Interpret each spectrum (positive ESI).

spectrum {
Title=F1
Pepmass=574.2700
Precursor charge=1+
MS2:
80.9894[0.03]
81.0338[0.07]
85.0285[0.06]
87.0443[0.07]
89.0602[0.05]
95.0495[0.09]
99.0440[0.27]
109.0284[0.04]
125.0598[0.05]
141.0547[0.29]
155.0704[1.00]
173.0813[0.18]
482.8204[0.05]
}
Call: C23H44NO15+; most likely C23H40O15 as [M+NH4]+. No structure assigned. (p = 0.80). RT 5.9 min.

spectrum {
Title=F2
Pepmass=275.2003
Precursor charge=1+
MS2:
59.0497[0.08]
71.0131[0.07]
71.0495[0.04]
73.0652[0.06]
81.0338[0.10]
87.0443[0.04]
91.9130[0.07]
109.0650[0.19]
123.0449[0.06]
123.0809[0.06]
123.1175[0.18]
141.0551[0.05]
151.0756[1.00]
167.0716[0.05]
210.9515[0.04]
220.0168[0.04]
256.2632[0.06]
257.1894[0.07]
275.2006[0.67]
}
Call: C18H27O2+; most likely C18H26O2 as [M+H]+. No structure assigned. (p = 0.83). RT 5.9 min.
Chance of each structure for C18H26O2 [M+H]+: 0.21 CC(=O)C=CC1C(C)=CC(=O)C2C(C)(C)CCCC12C | 0.06 CC1=CC2(O)CCC3C(C)(C)CCCC3(C)C2=CC1=O | 0.73 something else

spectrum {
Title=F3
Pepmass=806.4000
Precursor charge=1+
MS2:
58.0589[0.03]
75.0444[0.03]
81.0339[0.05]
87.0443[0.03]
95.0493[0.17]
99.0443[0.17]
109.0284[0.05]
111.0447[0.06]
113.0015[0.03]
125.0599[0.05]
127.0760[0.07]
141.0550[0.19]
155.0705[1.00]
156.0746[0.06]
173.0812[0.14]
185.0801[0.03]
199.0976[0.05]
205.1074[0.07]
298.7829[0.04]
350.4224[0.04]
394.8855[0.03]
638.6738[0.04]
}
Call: By mass alone: 173.0812 C8H13O4+, 155.0705 C8H11O3+, 141.0550 C7H9O3+, 99.0443 C5H7O2+, 95.0493 C6H7O+. Formula: undetermined. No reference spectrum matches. RT 5.9 min.

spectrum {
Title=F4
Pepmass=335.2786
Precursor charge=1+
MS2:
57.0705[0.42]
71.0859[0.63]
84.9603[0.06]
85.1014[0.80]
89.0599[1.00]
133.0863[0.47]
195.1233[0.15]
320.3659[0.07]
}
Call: Tentatively 2-[2-[2-(2-decoxyethoxy)ethoxy]ethoxy]ethanol, CCCCCCCCCCOCCOCCOCCOCCO or a related isomer (C18H38O5, [M+H]+). Class: Organooxygen compounds. (p = 0.69). RT 5.9 min.
Chance of each structure for C18H38O5 [M+H]+: 0.69 2-[2-[2-(2-decoxyethoxy)ethoxy]ethoxy]ethanol, CCCCCCCCCCOCCOCCOCCOCCO | 0.31 something else

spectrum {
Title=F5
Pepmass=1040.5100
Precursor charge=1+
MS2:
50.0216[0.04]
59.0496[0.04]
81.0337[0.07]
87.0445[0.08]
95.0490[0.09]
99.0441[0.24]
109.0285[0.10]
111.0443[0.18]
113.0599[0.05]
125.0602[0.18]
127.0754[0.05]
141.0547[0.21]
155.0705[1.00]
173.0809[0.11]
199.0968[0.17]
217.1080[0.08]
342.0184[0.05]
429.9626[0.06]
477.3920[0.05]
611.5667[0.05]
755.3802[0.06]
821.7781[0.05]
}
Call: By mass alone: 155.0705 C8H11O3+, 141.0547 C7H9O3+, 125.0602 C7H9O2+, 111.0443 C6H7O2+, 99.0441 C5H7O2+. Formula: undetermined. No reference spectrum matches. RT 5.9 min.

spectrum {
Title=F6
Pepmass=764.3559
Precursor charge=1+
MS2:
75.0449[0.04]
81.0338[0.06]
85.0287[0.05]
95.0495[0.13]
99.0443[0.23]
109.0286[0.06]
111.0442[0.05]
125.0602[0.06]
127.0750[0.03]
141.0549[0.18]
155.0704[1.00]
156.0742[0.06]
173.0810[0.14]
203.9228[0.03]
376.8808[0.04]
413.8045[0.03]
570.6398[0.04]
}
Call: C31H58NO20+; most likely C31H54O20 as [M+NH4]+. No structure assigned. (p = 0.85). RT 5.9 min.

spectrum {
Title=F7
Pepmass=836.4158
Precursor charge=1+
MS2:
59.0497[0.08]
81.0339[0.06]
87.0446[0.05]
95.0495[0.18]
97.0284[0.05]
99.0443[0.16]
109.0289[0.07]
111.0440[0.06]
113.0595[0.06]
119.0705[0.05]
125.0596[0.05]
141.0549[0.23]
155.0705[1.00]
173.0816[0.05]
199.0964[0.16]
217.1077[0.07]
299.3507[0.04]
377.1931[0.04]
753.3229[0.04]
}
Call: By mass alone: 155.0705 C8H11O3+, 141.0549 C7H9O3+, 99.0443 C5H7O2+, 95.0495 C6H7O+, 59.0497 C3H7O+. Formula: undetermined. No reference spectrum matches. RT 6.0 min.

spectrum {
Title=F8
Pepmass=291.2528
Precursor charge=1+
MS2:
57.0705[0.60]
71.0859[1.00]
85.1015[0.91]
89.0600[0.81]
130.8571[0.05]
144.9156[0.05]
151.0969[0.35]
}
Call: Likely 2-[2-(2-decoxyethoxy)ethoxy]ethanol, CCCCCCCCCCOCCOCCOCCO or a close isomer (C16H34O4, [M+H]+). Class: Organooxygen compounds. (p = 0.72). RT 6.0 min.
Chance of each structure for C16H34O4 [M+H]+: 0.72 2-[2-(2-decoxyethoxy)ethoxy]ethanol, CCCCCCCCCCOCCOCCOCCO | 0.28 something else

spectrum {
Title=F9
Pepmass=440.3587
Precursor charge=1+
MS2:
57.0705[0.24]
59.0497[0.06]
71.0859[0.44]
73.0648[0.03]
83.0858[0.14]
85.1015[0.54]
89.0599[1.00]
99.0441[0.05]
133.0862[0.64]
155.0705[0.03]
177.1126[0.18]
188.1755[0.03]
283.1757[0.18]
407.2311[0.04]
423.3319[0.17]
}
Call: Mass differences fit NH3 to 423.3319. Tentatively CCCCCCCCCCOCCOCCOCCOCCOCCOCCO or a related isomer (C22H46O7, [M+NH4]+). Class: Organooxygen compounds. (p = 0.63). RT 6.0 min.
Chance of each structure for C22H46O7 [M+NH4]+: 0.63 CCCCCCCCCCOCCOCCOCCOCCOCCOCCO | 0.06 CC(C)CCCCCCCOCCOCCOCCOCCOCCOCCO | 0.31 something else

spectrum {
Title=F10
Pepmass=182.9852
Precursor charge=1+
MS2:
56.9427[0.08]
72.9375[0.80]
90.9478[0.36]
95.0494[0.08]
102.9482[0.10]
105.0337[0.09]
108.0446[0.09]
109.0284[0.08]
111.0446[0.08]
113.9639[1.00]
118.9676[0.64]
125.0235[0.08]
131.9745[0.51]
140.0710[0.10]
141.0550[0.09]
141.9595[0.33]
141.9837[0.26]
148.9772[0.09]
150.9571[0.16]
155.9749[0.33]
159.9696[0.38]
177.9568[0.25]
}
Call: Likely inorganic or metal-containing ion. (p = 0.80). RT 6.0 min.

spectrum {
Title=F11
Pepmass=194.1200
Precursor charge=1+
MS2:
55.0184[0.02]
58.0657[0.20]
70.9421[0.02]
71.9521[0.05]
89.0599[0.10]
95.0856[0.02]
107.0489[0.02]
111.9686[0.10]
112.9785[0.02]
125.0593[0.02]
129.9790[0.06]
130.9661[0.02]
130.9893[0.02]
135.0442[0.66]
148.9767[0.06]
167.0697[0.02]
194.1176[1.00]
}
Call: C11H16NO2+; most likely C11H15NO2 as [M+H]+. No structure assigned. (p = 0.84). RT 6.0 min.
Chance of each structure for C11H15NO2 [M+H]+: 0.34 Butyl 4-aminobenzoate, CCCCOC(=O)c1ccc(N)cc1 | 0.04 pentyl pyridine-4-carboxylate, CCCCCOC(=O)c1ccncc1 | 0.62 something else

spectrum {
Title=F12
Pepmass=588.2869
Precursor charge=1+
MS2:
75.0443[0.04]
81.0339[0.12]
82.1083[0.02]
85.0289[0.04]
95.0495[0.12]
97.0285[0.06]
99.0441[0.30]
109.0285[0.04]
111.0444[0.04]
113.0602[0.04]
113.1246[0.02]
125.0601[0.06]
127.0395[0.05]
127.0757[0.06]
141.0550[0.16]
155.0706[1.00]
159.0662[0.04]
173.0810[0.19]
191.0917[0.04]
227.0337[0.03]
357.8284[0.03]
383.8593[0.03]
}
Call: Best ion formula, uncertain: C24H46NO15+. (p = 0.67). RT 6.0 min.

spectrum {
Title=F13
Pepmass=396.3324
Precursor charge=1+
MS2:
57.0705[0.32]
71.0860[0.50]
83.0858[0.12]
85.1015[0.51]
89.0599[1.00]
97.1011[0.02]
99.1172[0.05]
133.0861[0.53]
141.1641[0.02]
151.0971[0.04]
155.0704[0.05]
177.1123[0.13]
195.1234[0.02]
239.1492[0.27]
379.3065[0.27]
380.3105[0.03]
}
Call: Mass differences fit NH3 to 379.3065. Tentatively 2-[2-[2-[2-(2-decoxyethoxy)ethoxy]ethoxy]ethoxy]ethanol, CCCCCCCCCCOCCOCCOCCOCCOCCO or a related isomer (C20H42O6, [M+NH4]+). Class: Organooxygen compounds. (p = 0.52). RT 6.0 min.
Chance of each structure for C20H42O6 [M+NH4]+: 0.52 2-[2-[2-[2-(2-decoxyethoxy)ethoxy]ethoxy]ethoxy]ethanol, CCCCCCCCCCOCCOCCOCCOCCOCCO | 0.06 CCCCC(C)CCCCOCCOCCOCCOCCOCCO | 0.05 CCCCCCC(C)CCOCCOCCOCCOCCOCCO | 0.04 CC(C)CCCCCCCOCCOCCOCCOCCOCCO | 0.04 CCCCCC(C)CCCOCCOCCOCCOCCOCCO | 0.29 something else

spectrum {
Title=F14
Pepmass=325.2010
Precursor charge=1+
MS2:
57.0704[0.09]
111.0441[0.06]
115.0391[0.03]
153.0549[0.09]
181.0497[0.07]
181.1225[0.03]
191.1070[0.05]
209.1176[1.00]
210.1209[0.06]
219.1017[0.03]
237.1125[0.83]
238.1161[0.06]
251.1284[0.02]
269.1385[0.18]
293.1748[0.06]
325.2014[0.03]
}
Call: Mass differences fit C4H8 to 269.1385. C18H29O5+; most likely C18H28O5 as [M+H]+. No structure assigned. (p = 0.83). RT 6.0 min.

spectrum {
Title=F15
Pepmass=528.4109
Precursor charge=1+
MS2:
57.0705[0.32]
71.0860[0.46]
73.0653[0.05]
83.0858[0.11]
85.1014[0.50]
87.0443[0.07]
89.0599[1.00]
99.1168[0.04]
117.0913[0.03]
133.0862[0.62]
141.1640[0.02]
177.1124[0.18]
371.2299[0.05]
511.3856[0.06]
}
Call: Likely CCCCCCCCCCOCCOCCOCCOCCOCCOCCOCCOCCO or a close isomer (C26H54O9, [M+NH4]+). Class: Organooxygen compounds. (p = 0.71). RT 6.0 min.
Chance of each structure for C26H54O9 [M+NH4]+: 0.71 CCCCCCCCCCOCCOCCOCCOCCOCCOCCOCCOCCO | 0.29 something else

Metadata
Species: Homo sapiens
Instrument: Q Exactive
Preparation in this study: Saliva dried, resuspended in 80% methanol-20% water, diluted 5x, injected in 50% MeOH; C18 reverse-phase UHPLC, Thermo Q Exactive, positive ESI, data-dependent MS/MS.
Extract: 80% methanol
Time: 12:00 h
Material: saliva
Project: SEED - Saliva Dataset
